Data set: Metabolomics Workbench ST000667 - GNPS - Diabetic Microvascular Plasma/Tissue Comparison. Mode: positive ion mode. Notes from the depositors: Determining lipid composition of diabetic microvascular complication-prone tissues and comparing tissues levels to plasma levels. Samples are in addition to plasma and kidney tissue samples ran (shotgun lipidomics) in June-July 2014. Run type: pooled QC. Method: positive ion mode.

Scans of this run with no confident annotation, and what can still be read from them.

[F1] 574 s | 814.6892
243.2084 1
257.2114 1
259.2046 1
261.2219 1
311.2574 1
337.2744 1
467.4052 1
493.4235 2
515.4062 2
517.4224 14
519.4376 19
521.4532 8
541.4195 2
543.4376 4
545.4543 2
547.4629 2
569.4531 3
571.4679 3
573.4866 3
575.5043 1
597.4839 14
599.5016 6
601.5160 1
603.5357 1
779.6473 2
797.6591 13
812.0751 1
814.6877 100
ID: Composition C51H92NO6+; not identified further. A better scan would help confirm this.

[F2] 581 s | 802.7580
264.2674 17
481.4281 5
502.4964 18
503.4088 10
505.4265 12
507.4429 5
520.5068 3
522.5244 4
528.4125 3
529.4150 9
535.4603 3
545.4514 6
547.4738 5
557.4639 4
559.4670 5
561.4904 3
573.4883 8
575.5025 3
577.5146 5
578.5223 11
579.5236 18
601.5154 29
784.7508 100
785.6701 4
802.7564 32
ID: Ion C52H100NO4+, likely [M+H]+ of C52H99NO4; structure open. A better scan would help confirm this.
Ranked candidates for C52H99NO4 [M+H]+: CCCCCCCCC=CCCCCCCCC(=O)OCC(NC(=O)CCCCCCCCCCCCCCC)C(O)C=CCCCCCCCCCCCCC 0.33; CCCCCCCCC=CCCCCCCCC(=O)NC(COC(=O)CCCCCCCCCCCCCCC)C(O)C=CCCCCCCCCCCCCC 0.10; none of these 0.57
Peak formulas, by exact mass: 784.7508: C52H98NO3+; 547.4738: C35H63O4+; 522.5244: C34H68NO2+; 507.4429: C32H59O4+; 505.4265: C32H57O4+; 502.4964: C34H64NO+; 481.4281: C30H57O4+; 264.2674: C18H34N+

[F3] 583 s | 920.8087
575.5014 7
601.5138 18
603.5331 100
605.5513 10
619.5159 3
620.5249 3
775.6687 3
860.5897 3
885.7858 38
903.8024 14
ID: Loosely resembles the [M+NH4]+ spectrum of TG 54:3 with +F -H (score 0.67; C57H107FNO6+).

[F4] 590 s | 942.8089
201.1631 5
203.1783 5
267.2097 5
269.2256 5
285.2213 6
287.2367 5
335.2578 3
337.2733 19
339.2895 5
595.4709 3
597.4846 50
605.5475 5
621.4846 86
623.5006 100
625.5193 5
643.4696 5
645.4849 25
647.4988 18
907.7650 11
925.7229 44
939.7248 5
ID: Composition C57H109NNaO7+; not identified further. Another ion of the same compound would help confirm this.

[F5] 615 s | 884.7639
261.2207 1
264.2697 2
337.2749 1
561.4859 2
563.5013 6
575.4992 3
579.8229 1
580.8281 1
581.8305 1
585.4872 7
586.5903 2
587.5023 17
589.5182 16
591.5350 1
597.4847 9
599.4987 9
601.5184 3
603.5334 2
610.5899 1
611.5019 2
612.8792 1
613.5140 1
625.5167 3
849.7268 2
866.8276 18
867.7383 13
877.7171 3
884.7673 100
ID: Composition C56H102NO6+; not identified further. Likely class: Glycerolipids.
Peak formulas, by exact mass: 884.7673: C56H102NO6+ (precursor); 625.5167: C41H69O4+; 611.5019: C40H67O4+; 603.5334: C39H71O4+; 601.5184: C39H69O4+; 597.4847: C39H65O4+; 591.5350: C38H71O4+; 589.5182: C38H69O4+; 587.5023: C38H67O4+; 586.5903: C40H76NO+; 585.4872: C38H65O4+; 563.5013: C36H67O4+; 561.4859: C36H65O4+; 337.2749: C21H37O3+; 264.2697: C18H34N+; 261.2207: C18H29O+

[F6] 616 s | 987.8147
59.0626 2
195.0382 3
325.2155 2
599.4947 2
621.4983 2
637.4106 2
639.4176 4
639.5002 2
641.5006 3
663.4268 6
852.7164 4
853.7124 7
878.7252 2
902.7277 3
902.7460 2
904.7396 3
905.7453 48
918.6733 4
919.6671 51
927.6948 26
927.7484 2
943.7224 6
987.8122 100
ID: Tentative composition C63H107N2O6+. Another ion of the same compound would help confirm this.

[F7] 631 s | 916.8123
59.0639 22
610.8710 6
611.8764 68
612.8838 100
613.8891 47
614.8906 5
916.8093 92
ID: Tentative composition C58H108NO6+. What was isolated is the M+2 isotope of that ion.

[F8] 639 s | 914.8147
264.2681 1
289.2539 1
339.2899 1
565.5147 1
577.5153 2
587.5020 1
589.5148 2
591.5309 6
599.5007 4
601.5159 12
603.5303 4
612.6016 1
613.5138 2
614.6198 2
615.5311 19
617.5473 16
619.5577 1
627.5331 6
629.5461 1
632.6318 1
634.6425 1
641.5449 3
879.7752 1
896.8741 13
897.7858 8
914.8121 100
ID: Composition C58H108NO6+; not identified further. A better scan would help confirm this.

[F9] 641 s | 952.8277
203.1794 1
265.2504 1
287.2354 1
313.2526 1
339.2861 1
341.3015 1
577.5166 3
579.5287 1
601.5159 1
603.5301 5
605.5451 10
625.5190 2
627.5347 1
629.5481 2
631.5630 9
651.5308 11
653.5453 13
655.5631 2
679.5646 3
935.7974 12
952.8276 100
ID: Composition C61H110NO6+; not identified further.

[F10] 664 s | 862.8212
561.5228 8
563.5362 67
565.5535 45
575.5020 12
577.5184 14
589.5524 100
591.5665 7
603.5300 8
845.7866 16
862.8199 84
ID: Tentative composition C55H108NO5+. Another ion of the same compound would help confirm this.

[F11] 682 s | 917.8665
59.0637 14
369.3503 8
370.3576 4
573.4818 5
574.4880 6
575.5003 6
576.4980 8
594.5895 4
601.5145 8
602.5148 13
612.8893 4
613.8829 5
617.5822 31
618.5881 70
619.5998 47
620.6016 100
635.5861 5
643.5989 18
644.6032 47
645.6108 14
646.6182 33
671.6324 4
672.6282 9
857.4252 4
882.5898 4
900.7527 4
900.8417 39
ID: Tentative composition C59H114NO5+. What was isolated is the M+1 isotope of that ion.

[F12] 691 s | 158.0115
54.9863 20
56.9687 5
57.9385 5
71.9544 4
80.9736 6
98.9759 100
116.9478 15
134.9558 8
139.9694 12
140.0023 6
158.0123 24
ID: Likely inorganic or metal-containing ion.

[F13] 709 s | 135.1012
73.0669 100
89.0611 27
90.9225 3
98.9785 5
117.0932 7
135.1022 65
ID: Tentative composition C6H15O3+. This spectrum alone may not be enough to confirm it. Some main peaks are unassigned, so the spectrum may be mixed.

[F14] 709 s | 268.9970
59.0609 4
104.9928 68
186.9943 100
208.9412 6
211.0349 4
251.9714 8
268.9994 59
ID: Probably not a sample metabolite as such: salt cluster ion, C6H9O6Na4+.

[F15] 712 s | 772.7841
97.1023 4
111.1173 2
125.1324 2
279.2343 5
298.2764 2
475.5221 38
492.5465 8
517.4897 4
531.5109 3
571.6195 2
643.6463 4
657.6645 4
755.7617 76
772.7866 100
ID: Mass differences fit NH3 to 755.7617. By mass alone: 97.1023 C7H13+.

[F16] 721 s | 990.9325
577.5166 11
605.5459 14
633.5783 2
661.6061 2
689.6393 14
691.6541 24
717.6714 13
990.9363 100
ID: Tentative composition C63H124NO6+. A better scan would help confirm this.

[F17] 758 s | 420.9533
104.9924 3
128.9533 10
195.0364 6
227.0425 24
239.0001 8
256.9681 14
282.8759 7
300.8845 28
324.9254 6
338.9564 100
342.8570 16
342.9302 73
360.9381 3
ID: Likely inorganic or metal-containing ion.

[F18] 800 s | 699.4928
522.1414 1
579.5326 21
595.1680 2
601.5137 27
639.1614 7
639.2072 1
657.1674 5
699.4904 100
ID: Ion C37H73NaO8P+, likely [M+Na]+ of C37H73O8P; structure open. Likely class: Glycerophospholipids.
Peak formulas, by exact mass: 699.4904: C37H73NaO8P+ (precursor); 601.5137: C37H70NaO4+; 579.5326: C35H72NaO4+

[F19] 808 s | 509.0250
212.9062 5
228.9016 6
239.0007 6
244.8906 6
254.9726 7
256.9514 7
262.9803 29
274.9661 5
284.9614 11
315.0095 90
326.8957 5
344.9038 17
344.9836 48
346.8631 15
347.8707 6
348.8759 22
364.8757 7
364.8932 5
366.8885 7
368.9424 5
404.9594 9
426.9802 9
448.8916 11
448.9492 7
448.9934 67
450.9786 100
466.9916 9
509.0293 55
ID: Likely inorganic or metal-containing ion.
